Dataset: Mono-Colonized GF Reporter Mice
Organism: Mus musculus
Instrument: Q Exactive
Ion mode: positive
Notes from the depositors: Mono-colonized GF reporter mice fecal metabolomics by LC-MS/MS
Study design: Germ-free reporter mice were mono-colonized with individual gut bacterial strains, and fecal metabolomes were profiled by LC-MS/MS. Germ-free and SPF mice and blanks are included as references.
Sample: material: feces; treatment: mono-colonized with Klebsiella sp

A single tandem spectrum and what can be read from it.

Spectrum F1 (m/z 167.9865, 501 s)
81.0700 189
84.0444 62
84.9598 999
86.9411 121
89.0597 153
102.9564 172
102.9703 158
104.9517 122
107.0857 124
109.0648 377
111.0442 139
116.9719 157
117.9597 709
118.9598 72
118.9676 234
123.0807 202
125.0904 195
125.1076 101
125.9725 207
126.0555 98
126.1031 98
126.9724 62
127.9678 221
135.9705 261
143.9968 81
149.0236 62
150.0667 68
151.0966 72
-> Reads as inorganic or metal-containing ion. This scan alone may not settle the call.
